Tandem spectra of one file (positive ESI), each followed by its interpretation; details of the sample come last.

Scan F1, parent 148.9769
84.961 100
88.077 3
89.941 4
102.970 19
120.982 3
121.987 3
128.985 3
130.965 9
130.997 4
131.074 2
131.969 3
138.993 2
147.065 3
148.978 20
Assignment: Likely iron adduct ion: FeC2H7NO3+. It comes off at 78 s.

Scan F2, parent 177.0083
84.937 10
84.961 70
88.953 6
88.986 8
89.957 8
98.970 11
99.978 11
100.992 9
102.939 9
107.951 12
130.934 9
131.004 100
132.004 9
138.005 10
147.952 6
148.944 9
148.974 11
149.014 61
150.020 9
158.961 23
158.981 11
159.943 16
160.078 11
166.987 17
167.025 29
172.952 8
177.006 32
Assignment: Likely iron adduct ion: FeC4H11NO3+. It comes off at 79 s.

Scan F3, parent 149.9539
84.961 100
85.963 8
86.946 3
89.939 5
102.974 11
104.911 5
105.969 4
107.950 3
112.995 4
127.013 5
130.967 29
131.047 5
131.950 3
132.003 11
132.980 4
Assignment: Likely inorganic or metal-containing ion. It comes off at 80 s.

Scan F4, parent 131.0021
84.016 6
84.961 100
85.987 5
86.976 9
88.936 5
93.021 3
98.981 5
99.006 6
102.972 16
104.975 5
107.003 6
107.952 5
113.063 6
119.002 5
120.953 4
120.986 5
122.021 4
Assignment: Likely inorganic or metal-containing ion. This scan alone may not settle the call. It comes off at 80 s.

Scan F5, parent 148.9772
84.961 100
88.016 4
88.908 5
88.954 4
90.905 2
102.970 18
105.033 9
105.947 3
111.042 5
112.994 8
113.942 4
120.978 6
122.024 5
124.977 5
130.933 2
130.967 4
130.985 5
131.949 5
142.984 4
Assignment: Likely iron adduct ion: FeC2H7NO3+. It comes off at 80 s.

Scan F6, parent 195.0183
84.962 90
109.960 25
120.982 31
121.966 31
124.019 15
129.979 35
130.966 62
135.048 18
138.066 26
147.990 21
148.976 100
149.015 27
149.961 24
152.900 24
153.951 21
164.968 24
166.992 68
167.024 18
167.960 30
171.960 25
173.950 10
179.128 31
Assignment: Likely inorganic or metal-containing ion. It comes off at 81 s.

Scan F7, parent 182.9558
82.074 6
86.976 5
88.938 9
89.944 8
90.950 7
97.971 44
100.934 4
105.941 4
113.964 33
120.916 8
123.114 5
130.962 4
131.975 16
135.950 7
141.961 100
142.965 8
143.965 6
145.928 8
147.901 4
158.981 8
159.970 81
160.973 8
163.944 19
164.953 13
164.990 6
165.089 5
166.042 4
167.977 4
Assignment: Likely inorganic or metal-containing ion. It comes off at 82 s.

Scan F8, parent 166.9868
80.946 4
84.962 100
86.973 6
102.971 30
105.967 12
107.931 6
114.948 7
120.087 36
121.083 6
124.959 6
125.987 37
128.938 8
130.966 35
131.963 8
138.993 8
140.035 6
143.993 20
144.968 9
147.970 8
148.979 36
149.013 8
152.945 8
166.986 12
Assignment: Likely inorganic or metal-containing ion. It comes off at 83 s.

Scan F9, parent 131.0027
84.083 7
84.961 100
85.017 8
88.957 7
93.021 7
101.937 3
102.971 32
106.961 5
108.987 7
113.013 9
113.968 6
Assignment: Likely inorganic or metal-containing ion. It comes off at 83 s.

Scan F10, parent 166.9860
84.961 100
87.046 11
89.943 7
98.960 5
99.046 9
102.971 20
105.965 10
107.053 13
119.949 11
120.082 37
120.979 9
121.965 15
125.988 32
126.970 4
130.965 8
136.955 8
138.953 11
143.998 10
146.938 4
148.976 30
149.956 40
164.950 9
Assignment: Likely inorganic or metal-containing ion. It comes off at 84 s.

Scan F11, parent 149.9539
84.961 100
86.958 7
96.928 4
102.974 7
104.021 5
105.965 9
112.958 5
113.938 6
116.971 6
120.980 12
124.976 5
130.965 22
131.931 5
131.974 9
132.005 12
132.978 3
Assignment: Likely inorganic or metal-containing ion. It comes off at 84 s.

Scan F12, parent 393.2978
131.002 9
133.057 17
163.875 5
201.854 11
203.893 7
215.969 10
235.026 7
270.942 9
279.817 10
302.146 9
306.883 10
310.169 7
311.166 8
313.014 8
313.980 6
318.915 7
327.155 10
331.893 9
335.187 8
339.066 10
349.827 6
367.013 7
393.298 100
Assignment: Ion formula probably C22H42NaO4+. This ion alone may not settle the call. It comes off at 85 s.

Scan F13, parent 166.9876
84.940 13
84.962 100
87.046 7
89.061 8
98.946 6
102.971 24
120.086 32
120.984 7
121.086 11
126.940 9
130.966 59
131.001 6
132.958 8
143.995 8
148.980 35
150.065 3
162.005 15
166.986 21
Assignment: Likely inorganic or metal-containing ion. It comes off at 85 s.

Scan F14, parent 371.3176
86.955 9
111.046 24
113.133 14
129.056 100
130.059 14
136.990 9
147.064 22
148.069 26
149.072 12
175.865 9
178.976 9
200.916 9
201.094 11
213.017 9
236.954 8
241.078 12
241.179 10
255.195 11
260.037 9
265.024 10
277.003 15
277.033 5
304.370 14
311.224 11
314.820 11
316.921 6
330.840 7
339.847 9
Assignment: Ion formula probably C22H43O4+. This scan alone may not settle the call. It comes off at 85 s.

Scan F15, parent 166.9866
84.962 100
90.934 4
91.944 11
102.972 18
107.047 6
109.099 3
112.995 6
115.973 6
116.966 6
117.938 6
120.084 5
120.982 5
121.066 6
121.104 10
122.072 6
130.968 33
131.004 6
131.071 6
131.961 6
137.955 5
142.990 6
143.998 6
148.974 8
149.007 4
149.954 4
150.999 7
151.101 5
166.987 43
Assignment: Likely inorganic or metal-containing ion. This scan alone may not settle the call. It comes off at 86 s.

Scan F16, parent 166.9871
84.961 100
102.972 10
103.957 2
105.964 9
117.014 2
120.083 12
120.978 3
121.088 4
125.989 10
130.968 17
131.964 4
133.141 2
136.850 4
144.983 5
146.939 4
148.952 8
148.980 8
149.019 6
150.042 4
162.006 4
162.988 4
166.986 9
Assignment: Likely inorganic or metal-containing ion. It comes off at 87 s.

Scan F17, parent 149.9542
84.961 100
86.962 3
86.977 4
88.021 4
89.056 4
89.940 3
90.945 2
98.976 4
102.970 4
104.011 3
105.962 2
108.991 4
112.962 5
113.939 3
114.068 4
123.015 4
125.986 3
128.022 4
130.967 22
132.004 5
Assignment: Likely inorganic or metal-containing ion. It comes off at 87 s.

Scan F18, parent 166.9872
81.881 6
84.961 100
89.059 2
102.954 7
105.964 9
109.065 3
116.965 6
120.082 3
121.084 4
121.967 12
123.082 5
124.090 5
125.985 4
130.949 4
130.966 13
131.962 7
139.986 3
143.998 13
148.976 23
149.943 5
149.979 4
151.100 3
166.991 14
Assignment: Likely inorganic or metal-containing ion. It comes off at 88 s.

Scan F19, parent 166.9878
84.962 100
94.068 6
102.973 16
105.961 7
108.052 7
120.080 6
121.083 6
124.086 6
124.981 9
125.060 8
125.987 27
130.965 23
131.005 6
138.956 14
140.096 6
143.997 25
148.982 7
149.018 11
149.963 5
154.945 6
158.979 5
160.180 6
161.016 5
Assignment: Likely inorganic or metal-containing ion. It comes off at 89 s.

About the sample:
Source: Mus musculus
Mass spectrometer: maXis 4G
Preparation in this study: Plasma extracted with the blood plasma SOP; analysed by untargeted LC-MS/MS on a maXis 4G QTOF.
Run details: group: specific-pathogen-free mouse
Study: Nobel twin study blood plasma
MassIVE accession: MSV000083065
